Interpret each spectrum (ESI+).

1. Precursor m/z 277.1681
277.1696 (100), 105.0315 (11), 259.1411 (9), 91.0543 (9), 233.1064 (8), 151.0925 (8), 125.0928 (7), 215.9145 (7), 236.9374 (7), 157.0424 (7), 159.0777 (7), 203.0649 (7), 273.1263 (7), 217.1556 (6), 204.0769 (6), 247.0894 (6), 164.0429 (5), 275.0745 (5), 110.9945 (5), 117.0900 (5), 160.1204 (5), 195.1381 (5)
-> Best ion formula, uncertain: C19H21N2+. A better scan would help confirm this. It comes off at 218 s.

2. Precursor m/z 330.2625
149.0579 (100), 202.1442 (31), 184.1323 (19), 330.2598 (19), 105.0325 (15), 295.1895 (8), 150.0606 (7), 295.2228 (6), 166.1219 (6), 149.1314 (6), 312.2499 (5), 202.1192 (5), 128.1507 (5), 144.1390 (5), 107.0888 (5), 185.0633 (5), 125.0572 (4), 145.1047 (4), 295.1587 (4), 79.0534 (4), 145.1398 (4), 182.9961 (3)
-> Likely formula C18H35NO4 ([M+H]+, ion C18H36NO4+). A better scan would help confirm this. It comes off at 227 s.
Peak assignments: 105.0325 = C7H5O+ | 149.0579 = C9H9O2+ | 149.1314 = C11H17+ | 166.1219 = C10H16NO+ | 184.1323 = C10H18NO2+ | 330.2598 = precursor

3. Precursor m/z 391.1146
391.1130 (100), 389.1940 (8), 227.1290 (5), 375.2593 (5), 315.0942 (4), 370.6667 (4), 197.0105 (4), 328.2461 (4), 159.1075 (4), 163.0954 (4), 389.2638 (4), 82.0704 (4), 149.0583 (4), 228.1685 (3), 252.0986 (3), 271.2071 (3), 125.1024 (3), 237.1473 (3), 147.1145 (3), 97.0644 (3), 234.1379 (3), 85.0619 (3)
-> Best ion formula, uncertain: C21H20NaO6+. It comes off at 238 s.

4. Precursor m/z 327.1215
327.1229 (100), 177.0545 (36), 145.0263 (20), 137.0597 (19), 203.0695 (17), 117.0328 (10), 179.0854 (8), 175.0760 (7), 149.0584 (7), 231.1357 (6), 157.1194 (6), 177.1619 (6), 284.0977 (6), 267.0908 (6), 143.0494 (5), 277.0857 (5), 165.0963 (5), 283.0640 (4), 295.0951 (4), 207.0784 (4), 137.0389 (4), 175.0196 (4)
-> Neutral losses: CH4O to 295.0951. No formula scored well. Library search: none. It comes off at 246 s.

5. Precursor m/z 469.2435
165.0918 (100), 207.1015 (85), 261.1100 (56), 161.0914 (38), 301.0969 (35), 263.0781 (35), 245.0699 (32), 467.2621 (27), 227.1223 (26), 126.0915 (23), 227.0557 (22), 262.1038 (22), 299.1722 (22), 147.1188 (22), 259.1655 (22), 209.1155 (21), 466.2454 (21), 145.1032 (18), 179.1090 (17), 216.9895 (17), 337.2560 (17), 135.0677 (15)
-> Fragments with one fitting formula: 161.0914 C6H13N2O3+. No formula scored well. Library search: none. It comes off at 252 s.

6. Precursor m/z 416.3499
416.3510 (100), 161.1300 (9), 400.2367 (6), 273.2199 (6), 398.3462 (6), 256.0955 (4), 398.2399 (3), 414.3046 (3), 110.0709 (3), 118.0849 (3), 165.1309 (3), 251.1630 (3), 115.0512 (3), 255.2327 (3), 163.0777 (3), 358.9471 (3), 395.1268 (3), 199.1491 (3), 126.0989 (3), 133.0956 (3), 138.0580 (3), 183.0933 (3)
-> Composition C27H46NO2+; not identified further. A better scan would help confirm this. It comes off at 260 s.

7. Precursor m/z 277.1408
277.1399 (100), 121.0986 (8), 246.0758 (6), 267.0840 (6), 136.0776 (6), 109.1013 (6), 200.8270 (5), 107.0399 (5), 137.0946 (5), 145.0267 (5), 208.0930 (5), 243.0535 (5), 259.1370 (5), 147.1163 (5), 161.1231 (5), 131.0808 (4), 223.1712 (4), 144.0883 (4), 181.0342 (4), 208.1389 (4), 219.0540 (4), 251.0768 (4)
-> Best ion formula, uncertain: C14H22NaO4+. It comes off at 262 s.

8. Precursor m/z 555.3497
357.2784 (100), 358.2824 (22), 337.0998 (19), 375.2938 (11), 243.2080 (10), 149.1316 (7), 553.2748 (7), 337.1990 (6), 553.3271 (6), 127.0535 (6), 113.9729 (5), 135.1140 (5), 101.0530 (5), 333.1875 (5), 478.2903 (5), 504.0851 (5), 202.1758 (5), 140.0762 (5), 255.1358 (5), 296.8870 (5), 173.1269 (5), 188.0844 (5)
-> Best ion formula, uncertain: C30H51O9+. A better scan would help confirm this. It comes off at 271 s.

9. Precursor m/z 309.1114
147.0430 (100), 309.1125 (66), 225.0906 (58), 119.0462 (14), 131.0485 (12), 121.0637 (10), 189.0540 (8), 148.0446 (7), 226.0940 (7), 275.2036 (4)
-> No formula scored well. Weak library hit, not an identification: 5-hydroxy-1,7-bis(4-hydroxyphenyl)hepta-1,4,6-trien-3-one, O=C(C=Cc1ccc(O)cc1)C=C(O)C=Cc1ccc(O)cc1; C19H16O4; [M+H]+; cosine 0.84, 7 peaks. It comes off at 286 s.

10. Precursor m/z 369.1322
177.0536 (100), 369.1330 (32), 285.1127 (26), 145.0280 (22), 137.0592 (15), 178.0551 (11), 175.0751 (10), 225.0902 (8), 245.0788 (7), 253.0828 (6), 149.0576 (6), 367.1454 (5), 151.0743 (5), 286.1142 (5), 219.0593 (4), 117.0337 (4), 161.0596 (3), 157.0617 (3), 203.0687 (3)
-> [M+H]+ of C21H20O6, probably curcumin, COc1cc(C=CC(=O)CC(=O)C=Cc2ccc(O)c(OC)c2)ccc1O. It comes off at 293 s.
Possible structures for C21H20O6 [M+H]+ (probability): curcumin, COc1cc(C=CC(=O)CC(=O)C=Cc2ccc(O)c(OC)c2)ccc1O: 0.83 | not listed: 0.17
Peak assignments: 137.0592 = C8H9O2+ | 145.0280 = C9H5O2+ | 151.0743 = C9H11O2+ (piece *C=Cc1ccc(O)c(OC)c1) | 175.0751 = C11H11O2+ | 177.0536 = C10H9O3+ feruloyl acylium | 225.0902 = C15H13O2+ | 245.0788 = C14H13O4+ (piece *C=CC(=O)CC(=O)C=Cc1ccc(O)c(OC)c1) | 369.1330 = precursor

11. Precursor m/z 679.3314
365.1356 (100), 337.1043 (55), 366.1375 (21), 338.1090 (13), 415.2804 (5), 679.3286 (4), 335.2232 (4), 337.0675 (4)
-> Best ion formula, uncertain: C33H52NaO13+. Another ion of the same compound would help confirm this. It comes off at 315 s.
Peak assignments: 337.1043 = C20H17O5+ | 365.1356 = C22H21O5+ | 679.3286 = precursor

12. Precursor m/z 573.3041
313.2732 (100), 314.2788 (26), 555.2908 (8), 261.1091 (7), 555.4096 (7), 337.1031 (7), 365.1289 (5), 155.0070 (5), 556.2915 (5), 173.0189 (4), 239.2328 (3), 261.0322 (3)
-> A weak lead: LPI 16:0, C25H49O12P, [M+H]+. It comes off at 338 s.
Peak assignments: 261.1091 = C8H22O7P+ | 313.2732 = C19H37O3+ | 555.2908 = C25H48O11P+ (loss of H2O)

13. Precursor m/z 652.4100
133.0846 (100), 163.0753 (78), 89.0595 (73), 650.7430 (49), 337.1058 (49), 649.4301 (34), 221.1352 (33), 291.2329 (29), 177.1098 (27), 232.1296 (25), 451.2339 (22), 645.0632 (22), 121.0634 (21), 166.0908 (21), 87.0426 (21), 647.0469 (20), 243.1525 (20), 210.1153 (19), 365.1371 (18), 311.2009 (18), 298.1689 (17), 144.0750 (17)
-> Best ion formula, uncertain: C28H62NO15+. This spectrum alone may not be enough to confirm it. It comes off at 364 s.

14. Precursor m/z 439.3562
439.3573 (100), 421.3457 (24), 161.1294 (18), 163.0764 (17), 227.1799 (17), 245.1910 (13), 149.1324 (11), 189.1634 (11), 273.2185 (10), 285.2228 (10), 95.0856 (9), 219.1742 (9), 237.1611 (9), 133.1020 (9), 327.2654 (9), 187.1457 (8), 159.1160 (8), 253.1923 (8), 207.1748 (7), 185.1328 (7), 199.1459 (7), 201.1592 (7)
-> Fragments with one fitting formula: 159.1160 C12H15+, 95.0856 C7H11+. No formula scored well. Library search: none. It comes off at 365 s.

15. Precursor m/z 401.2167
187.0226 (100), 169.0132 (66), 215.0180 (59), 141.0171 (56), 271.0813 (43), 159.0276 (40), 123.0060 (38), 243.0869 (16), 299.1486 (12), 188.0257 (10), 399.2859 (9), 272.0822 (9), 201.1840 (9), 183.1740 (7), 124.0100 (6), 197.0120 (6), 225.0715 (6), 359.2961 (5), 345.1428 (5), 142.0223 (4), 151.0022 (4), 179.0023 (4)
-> Likely formula C20H32O8 ([M+H]+, ion C20H33O8+). A better scan would help confirm this. It comes off at 371 s.
Peak assignments: 141.0171 = C6H5O4+ | 159.0276 = C6H7O5+ | 183.1740 = C12H23O+ | 187.0226 = C7H7O6+ | 201.1840 = C12H25O2+ | 215.0180 = C8H7O7+

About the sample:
Organism or sample type: Homo sapiens
Mass spectrometer: maXis
Sample metadata: material: feces
Title: Danone fermentation study
